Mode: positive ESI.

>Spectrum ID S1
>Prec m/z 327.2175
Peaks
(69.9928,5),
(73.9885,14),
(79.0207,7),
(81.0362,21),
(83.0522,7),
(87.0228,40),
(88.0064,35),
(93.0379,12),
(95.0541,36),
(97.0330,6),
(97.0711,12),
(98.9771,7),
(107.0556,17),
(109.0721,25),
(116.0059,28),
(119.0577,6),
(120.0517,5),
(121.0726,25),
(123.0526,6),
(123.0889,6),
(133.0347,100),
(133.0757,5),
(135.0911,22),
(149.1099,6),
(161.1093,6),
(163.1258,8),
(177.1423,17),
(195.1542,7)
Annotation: Small ions: 135.0911 C8H11N2+, 133.0757 C8H9N2+. RT = 212 s

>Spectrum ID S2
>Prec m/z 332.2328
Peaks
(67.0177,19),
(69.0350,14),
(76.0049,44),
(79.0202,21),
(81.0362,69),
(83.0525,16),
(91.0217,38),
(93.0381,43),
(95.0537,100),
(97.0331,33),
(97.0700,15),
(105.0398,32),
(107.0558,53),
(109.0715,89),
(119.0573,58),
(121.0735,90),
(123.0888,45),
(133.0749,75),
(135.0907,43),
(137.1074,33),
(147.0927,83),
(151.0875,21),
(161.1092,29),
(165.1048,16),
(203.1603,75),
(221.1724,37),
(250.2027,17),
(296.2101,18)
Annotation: Precursor loses 2 H2O to 296.2101. Small ions: 137.1074 C8H13N2+, 67.0177 C4H3O+. RT = 215 s

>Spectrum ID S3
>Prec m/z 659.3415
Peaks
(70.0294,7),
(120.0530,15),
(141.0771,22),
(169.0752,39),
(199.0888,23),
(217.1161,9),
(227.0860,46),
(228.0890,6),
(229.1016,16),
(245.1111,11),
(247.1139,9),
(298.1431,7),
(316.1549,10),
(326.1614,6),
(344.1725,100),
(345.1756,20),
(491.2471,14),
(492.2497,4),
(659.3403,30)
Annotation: Tentative composition C32H47N6O9+. The call may need more than this one scan. RT = 182 s.
Candidates for C32H46N6O9 [M+H]+, with the chance of each: CC(N)C(=O)N1CCCC1C(=O)NC(Cc1ccccc1)C(=O)N1CCCC1C(=O)NC(CCC(=O)O)C(=O)NC(C(=O)O)C(C)C (in silico) (0.15); something else (0.85)
Fragment ions: m/z 659.3403 C32H47N6O9+ (precursor); m/z 491.2471 C19H35N6O9+ (C13H12 lost); m/z 344.1725 C17H22N5O3+; m/z 326.1614 C17H20N5O2+; m/z 298.1431 C18H20NO3+; m/z 247.1139 C7H15N6O4+; m/z 245.1111 C8H15N5O4+•; m/z 229.1016 C18H13+; m/z 227.0860 C18H11+; m/z 169.0752 C11H9N2+; m/z 141.0771 C5H9N4O+; m/z 70.0294 C3H4NO+

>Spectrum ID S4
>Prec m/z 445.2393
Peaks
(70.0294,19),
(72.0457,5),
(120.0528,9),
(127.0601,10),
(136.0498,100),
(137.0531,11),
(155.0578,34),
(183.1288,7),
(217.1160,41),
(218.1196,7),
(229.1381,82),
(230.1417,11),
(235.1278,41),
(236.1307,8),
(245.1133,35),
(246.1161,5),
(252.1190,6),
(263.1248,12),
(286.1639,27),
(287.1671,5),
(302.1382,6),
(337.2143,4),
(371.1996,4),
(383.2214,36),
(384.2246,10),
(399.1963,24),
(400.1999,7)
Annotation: Likely magnesium adduct ion: MgC17H38N2O8Na+. RT = 205 s

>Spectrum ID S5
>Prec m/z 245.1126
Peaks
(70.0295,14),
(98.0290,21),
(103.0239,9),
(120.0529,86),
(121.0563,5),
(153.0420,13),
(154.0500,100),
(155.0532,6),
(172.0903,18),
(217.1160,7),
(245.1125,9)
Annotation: Precursor loses C3H9NO2 to 154.0500. Small ions: 154.0500 C7H8NO3+. RT = 176 s

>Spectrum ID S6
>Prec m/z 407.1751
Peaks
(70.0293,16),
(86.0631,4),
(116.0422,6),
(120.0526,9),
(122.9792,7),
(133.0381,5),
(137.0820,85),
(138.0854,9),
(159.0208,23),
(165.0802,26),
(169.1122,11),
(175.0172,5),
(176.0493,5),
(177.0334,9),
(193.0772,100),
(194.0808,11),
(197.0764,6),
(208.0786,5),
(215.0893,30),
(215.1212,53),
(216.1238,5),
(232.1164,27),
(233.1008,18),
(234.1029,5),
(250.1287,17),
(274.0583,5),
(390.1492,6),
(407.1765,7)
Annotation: Small ions: 137.0820 C6H9N4+. Candidate ion formulas, none certain: C19H27N4O4S+ 0.40. RT = 202 s

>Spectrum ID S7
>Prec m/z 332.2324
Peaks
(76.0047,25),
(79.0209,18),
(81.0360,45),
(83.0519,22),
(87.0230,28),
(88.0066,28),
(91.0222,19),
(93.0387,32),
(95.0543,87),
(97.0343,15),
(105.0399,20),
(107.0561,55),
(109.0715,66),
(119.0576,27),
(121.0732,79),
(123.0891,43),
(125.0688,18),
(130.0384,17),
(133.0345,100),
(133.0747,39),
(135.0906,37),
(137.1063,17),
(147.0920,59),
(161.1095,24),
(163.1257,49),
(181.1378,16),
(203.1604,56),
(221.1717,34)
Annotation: Small ions: 147.0920 C9H11N2+. RT = 208 s

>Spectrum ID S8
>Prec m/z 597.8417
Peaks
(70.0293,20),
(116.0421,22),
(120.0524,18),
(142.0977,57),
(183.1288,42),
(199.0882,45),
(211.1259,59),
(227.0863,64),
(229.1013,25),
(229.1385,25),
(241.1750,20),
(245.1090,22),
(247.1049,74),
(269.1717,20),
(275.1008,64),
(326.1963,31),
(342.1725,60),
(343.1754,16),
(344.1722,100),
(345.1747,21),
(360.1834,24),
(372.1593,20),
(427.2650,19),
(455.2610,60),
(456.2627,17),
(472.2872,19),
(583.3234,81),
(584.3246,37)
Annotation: Small ions: 142.0977 C6H12N3O+, 70.0293 C3H4NO+. RT = 214 s

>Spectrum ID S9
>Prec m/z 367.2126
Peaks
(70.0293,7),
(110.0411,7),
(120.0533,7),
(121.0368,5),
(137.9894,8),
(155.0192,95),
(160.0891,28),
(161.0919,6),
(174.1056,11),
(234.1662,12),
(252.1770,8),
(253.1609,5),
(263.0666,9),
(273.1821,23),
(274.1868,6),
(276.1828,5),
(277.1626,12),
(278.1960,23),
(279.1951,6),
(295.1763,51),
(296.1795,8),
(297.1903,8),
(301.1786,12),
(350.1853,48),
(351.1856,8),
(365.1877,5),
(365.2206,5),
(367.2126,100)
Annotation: Precursor loses NH3 to 350.1853. Small ions: 70.0293 C3H4NO+. RT = 218 s

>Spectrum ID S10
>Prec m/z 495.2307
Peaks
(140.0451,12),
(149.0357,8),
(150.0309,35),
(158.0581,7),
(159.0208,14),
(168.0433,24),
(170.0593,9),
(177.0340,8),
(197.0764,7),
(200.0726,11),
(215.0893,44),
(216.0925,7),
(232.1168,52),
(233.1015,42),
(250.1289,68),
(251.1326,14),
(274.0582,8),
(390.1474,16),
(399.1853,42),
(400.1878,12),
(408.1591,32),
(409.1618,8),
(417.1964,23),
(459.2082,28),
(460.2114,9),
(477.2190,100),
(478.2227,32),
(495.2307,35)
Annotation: Precursor loses H2O to 477.2190, 2 H2O to 459.2082. Small ions: 140.0451 C5H6N3O2+. RT = 207 s

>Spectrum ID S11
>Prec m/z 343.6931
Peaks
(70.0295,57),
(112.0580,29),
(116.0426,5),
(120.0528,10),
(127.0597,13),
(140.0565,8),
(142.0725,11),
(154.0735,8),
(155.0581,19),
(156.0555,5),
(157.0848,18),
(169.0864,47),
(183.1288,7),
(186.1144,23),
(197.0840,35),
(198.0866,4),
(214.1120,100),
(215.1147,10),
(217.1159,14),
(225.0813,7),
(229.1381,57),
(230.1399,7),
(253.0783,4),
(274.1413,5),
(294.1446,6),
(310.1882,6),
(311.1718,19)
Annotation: No confident match or formula. RT = 179 s

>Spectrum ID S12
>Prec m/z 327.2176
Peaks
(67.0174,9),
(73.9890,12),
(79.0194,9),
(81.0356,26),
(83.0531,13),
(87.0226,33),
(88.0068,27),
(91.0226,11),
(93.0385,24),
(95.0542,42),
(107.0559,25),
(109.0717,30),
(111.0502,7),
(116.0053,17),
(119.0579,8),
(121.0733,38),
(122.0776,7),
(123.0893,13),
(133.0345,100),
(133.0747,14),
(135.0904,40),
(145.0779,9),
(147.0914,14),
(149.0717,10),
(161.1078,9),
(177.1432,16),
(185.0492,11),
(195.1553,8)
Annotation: Small ions: 161.1078 C10H13N2+, 147.0914 C9H11N2+, 67.0174 C4H3O+. RT = 211 s

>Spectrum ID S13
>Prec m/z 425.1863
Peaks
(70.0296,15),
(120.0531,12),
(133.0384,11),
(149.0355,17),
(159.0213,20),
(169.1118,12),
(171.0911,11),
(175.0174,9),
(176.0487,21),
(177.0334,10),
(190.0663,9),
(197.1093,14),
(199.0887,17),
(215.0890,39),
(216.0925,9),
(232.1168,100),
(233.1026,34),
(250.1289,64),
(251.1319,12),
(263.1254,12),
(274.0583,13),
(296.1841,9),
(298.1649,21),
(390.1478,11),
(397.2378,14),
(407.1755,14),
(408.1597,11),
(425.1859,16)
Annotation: Precursor loses NH3 to 408.1597, H2O to 407.1755, H2O + NH3 to 390.1478. Small ions: 171.0911 C11H11N2+. RT = 201 s

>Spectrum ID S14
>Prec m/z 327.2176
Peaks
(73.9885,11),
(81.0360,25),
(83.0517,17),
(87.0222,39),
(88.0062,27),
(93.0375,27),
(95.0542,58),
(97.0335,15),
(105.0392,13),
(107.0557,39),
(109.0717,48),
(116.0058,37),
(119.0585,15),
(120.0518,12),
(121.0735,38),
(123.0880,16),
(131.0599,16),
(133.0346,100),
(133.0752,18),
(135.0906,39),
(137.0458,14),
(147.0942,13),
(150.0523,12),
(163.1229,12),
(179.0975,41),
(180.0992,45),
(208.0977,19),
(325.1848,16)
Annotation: Small ions: 163.1229 C10H15N2+, 137.0458 C5H5N4O+, 131.0599 C8H7N2+. RT = 214 s

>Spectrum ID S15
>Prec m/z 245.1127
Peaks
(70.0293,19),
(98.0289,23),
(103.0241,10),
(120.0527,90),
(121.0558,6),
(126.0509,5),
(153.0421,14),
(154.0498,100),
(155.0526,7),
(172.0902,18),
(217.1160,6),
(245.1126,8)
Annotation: Precursor loses C3H9NO2 to 154.0498. Small ions: 154.0498 C7H8NO3+, 70.0293 C3H4NO+. RT = 178 s

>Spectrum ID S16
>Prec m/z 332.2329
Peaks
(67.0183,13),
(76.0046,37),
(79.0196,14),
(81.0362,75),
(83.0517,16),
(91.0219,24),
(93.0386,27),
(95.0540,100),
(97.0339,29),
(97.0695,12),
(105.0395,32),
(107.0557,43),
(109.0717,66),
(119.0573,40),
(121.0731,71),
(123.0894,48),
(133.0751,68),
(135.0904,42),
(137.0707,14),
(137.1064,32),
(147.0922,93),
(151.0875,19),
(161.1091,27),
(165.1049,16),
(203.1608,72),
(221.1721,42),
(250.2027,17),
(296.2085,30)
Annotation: Small ions: 147.0922 C9H11N2+, 137.0707 C7H9N2O+, 67.0183 C4H3O+. RT = 215 s

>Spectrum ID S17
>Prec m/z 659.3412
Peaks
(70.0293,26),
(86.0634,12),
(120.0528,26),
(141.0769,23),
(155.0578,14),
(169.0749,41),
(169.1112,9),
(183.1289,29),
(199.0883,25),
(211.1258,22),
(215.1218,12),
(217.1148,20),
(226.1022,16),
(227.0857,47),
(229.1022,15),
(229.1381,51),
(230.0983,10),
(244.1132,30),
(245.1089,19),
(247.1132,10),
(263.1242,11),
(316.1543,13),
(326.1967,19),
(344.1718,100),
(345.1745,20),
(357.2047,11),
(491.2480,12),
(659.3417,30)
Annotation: Tentative composition C32H47N6O9+. The call may need more than this one scan. RT = 184 s.
Candidates for C32H46N6O9 [M+H]+, with the chance of each: CC(N)C(=O)N1CCCC1C(=O)NC(Cc1ccccc1)C(=O)N1CCCC1C(=O)NC(CCC(=O)O)C(=O)NC(C(=O)O)C(C)C (in silico) (0.17); something else (0.83)
Fragment ions: m/z 659.3417 C32H47N6O9+ (precursor); m/z 357.2047 C20H27N3O3+•; m/z 344.1718 C17H22N5O3+; m/z 316.1543 C18H22NO4+; m/z 245.1089 C5H17N4O7+; m/z 244.1132 C6H18N3O7+; m/z 230.0983 C5H16N3O7+; m/z 229.1022 C6H17N2O7+; m/z 227.0857 C18H11+; m/z 155.0578 C7H9NO3+•; m/z 141.0769 C5H9N4O+; m/z 70.0293 C3H4NO+

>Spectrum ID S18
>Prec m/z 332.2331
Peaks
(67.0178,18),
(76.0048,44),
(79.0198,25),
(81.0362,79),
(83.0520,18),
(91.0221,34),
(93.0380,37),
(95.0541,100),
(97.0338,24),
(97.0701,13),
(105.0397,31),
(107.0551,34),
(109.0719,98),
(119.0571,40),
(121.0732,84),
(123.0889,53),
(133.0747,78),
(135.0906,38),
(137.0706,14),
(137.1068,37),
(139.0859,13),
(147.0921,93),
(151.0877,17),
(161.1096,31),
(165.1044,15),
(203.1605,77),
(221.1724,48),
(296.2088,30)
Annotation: Small ions: 147.0921 C9H11N2+, 137.1068 C8H13N2+, 137.0706 C7H9N2O+, 67.0178 C4H3O+. RT = 211 s

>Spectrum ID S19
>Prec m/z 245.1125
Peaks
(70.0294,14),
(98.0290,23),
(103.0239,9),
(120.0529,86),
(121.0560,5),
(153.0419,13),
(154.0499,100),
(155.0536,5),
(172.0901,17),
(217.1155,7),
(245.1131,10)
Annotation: Precursor loses C3H9NO2 to 154.0499. Small ions: 154.0499 C7H8NO3+. RT = 174 s

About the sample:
Organism or sample type: Bacillus sp.
MS platform: impact HD
Extract: SPE HLB, 100% MeOH elution
Setting: human skin isolate
Medium: TSB
Material: culture extract of skin isolate
Study: Human Skin Microbiome Isolates
MassIVE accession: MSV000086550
